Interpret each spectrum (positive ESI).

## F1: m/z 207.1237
tall [above 30% of base peak]	80.948 115.964 165.114 [C8H13N4+ (loss of C2H2O)] 190.098 [C10H12N3O+ (loss of NH3)] 207.125 [precursor]
medium [10-30%]	58.066 [C3H8N+] 83.061 [C4H7N2+] 124.087 [C6H10N3+ (loss of C4H5NO)] 125.071 [C6H9N2O+ (loss of C4H6N2)] 133.975 148.087 [C8H10N3+ (loss of C2H5NO)] 149.060 164.118 [C9H14N3+ (loss of HNCO)] 166.098 [C8H12N3O+ (loss of C2H3N)]
short [below 10%]	68.082 123.044 136.088 149.070 [C8H9N2O+ (loss of C2H6N2)] 153.815 162.127 163.132 164.144 189.092
-> The ion is C10H15N4O+. Confidence 0.95. Observed at 705 s.

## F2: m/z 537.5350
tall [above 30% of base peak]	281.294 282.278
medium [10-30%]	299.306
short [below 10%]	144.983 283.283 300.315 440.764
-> The ion is C34H69N2O2+. A better scan would help confirm this. Observed at 693 s.

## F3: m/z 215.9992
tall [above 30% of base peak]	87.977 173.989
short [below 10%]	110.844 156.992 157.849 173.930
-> Likely inorganic or metal-containing ion. Confidence 0.65. Observed at 693 s.

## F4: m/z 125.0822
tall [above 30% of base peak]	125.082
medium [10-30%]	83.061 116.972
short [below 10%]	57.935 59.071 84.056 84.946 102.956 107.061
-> The ion is C5H9N4+. Observed at 673 s.

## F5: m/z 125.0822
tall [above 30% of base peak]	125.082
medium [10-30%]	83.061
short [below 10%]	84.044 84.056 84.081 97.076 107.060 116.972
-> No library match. No confident formula. By mass alone: 97.076 C5H9N2+, 84.081 C5H10N+, 84.056 C3H6N3+, 84.044 C4H6NO+, 83.061 C4H7N2+. Observed at 701 s.

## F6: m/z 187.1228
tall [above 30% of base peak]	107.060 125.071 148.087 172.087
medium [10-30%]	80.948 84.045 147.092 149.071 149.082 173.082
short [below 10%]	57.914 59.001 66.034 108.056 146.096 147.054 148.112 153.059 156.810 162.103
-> Best ion formula, uncertain: C12H15N2+. Another ion of the same compound would help confirm this. Much of the strong signal is not assigned to this ion. Observed at 706 s.

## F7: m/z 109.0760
tall [above 30% of base peak]	109.076 [precursor]
short [below 10%]	65.039 [C5H5+ (loss of CH4N2)] 67.054 [C5H7+ (loss of CH2N2)] 68.050 [C4H6N+ (loss of C2H3N)] 69.045 [C3H5N2+ (loss of C3H4)] 77.999 82.065 [C5H8N+ (loss of HCN)] 83.061 [C4H7N2+ (loss of C2H2)] 86.006 87.004 92.049 [C6H6N+ (loss of NH3)] 93.045 [C5H5N2+ (loss of CH4)] 93.057 [C6H7N+•] 96.009
-> The ion is C6H9N2+. Class: Diazines. Confidence 0.98. Observed at 706 s.

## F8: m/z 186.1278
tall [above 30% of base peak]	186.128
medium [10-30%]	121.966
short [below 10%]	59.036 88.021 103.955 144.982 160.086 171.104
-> Likely inorganic or metal-containing ion. Confidence 0.80. Observed at 705 s.

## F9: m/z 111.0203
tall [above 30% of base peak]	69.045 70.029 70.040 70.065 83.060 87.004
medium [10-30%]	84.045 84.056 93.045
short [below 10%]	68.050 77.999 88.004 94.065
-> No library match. No confident formula. Observed at 706 s.

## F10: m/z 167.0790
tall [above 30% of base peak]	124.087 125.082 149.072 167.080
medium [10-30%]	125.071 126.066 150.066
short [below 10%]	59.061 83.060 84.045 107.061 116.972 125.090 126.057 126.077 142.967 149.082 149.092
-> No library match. No confident formula. By mass alone: 126.066 C5H8N3O+, 125.082 C5H9N4+, 125.071 C6H9N2O+, 84.045 C4H6NO+, 83.060 C4H7N2+. Observed at 703 s.

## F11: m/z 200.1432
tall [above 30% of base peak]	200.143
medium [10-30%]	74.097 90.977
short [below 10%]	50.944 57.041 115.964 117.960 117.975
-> The ion is C14H18N+. A better scan would help confirm this. Observed at 667 s.

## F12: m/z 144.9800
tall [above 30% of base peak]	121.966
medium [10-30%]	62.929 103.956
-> Likely inorganic or metal-containing ion. A better scan would help confirm this. Confidence 0.78. Observed at 688 s.

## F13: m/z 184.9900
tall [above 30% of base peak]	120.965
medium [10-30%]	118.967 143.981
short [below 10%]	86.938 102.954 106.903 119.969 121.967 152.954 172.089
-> Likely inorganic or metal-containing ion. Confidence 0.80. Observed at 687 s.

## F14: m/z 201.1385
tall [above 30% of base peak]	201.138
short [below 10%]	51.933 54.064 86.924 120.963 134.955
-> Best ion formula, uncertain: C13H17N2+. A better scan would help confirm this. Observed at 694 s.

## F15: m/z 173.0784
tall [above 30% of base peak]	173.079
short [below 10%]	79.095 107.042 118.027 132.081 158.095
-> Likely inorganic or metal-containing ion. A better scan would help confirm this. Confidence 0.78. Observed at 701 s.

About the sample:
Organism: Rattus
Acquired on: Q Exactive
Preparation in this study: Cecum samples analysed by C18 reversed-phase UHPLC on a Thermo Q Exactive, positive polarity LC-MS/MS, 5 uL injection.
Material: cecum
Method: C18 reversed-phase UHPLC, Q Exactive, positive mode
Study: SEED - Rat Cecum
Tags: SEED, CMI, rat, cecum
